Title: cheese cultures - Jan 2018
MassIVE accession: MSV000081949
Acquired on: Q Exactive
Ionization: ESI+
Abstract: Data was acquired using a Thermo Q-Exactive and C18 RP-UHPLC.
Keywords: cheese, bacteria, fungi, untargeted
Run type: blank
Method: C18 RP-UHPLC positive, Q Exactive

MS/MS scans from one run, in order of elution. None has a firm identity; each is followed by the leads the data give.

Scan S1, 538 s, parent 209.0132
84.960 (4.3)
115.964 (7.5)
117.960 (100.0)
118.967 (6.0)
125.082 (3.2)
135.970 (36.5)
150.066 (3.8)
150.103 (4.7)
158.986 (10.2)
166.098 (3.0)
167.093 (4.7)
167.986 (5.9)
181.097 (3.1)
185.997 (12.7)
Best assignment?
Reads as inorganic or metal-containing ion. Estimated probability 0.80.

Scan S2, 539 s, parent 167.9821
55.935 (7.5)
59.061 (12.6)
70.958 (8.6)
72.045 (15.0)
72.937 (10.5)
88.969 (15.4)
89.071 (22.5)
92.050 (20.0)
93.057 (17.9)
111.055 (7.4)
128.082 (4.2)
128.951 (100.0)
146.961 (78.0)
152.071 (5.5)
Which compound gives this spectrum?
Reads as inorganic or metal-containing ion. Estimated probability 0.80.

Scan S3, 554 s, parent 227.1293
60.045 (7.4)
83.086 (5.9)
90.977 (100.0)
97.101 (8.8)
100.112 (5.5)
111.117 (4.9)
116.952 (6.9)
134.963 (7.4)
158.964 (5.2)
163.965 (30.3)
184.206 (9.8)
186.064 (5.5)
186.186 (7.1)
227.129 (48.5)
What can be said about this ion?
Formula: undetermined. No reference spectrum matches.

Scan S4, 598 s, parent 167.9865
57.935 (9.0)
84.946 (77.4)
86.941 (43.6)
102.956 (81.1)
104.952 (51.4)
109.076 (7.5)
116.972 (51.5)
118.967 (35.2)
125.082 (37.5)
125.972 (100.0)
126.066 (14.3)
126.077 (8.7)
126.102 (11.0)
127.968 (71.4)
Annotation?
Reads as inorganic or metal-containing ion. Estimated probability 0.80.
